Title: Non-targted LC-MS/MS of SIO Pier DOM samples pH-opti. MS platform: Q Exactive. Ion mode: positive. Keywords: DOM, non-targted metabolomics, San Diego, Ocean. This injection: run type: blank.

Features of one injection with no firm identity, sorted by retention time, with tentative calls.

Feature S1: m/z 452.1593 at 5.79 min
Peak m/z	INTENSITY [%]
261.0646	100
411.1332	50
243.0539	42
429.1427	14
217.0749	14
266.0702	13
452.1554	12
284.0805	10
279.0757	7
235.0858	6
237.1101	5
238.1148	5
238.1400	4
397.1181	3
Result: No annotation.

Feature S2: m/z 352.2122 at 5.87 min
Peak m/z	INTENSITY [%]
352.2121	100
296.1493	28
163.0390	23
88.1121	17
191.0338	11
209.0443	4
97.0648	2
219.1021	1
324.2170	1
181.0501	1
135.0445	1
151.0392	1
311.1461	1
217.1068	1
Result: Losses from the precursor: C4H8 to 296.1493. Formula candidates: C19H30NO5+, score 0.81. Assuming C19H30NO5+: main product ions: 324.2170 C18H30NO4+, 296.1493 C15H22NO5+, 219.1021 C13H15O3+, 209.0443 C10H9O5+, 191.0338 C10H7O4+, 181.0501 C9H9O4+, 163.0390 C9H7O3+, 97.0648 C6H9O+, 88.1121 C5H14N+.

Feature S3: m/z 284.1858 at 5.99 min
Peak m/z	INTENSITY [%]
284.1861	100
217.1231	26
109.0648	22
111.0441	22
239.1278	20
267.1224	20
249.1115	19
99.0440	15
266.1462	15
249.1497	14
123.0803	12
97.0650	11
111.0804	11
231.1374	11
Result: C15H26NO4+; most likely C15H22O4 as [M+NH4]+. No structure assigned. Estimated probability 0.90.
Fragment ions: 97.0650 C6H9O+; 99.0440 C5H7O2+; 109.0648 C7H9O+; 111.0441 C6H7O2+; 111.0804 C7H11O+; 217.1231 C14H17O2+; 231.1374 C15H19O2+; 239.1278 C13H19O4+; 284.1861 precursor

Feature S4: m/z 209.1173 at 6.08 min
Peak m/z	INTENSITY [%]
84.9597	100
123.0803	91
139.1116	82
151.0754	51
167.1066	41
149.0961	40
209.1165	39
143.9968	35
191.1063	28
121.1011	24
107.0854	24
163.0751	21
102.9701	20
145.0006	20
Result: Ion formula C12H17O3+; adduct and structure open. Estimated probability 1.00.
Fragment ions: 107.0854 C8H11+; 121.1011 C9H13+; 139.1116 C9H15O+; 149.0961 C10H13O+; 151.0754 C9H11O2+; 163.0751 C10H11O2+; 167.1066 C10H15O2+; 191.1063 C12H15O2+; 209.1165 precursor

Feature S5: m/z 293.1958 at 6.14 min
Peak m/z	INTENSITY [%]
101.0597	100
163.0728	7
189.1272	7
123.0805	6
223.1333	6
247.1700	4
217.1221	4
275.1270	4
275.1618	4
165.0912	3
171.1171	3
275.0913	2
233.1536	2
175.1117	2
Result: By mass alone: 101.0597 C5H9O2+. Formula candidates: C14H29O6+, score 0.50.

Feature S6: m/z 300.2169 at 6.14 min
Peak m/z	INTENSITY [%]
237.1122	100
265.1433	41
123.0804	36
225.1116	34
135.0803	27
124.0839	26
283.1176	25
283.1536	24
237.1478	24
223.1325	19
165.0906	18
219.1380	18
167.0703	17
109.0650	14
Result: C16H30NO4+; most likely C16H26O4 as [M+NH4]+. No structure assigned. Much of the strong signal is not assigned to this ion.

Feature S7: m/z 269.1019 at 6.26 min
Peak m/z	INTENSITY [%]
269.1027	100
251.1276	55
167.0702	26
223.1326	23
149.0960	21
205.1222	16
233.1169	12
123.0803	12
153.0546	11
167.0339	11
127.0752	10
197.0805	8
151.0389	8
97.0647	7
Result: Tentative composition C13H17O6+. Estimated probability 0.54.
Fragment ions: 97.0647 C6H9O+; 127.0752 C7H11O2+; 149.0960 C10H13O+; 151.0389 C8H7O3+; 153.0546 C8H9O3+; 167.0339 C8H7O4+; 167.0702 C9H11O3+; 197.0805 C10H13O4+; 269.1027 precursor
Structure candidates for C13H16O6 [M+H]+, most likely first: CC(=O)OC1CC2C(OC(C)=O)C1C1COC(=O)C21 0.09; COC1=CC(=O)OC1=C(COC(C)=O)C(C)C(C)=O 0.07; none of these 0.84

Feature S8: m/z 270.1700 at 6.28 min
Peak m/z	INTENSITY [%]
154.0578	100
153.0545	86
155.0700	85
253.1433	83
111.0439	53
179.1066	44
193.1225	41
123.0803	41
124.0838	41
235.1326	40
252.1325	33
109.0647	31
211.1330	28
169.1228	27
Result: Tentative composition C14H24NO4+. Estimated probability 0.80.
Fragment ions: 109.0647 C7H9O+; 111.0439 C6H7O2+; 153.0545 C8H9O3+; 155.0700 C8H11O3+; 169.1228 C10H17O2+; 179.1066 C11H15O2+; 193.1225 C12H17O2+; 211.1330 C12H19O3+; 235.1326 C14H19O3+; 253.1433 C14H21O4+
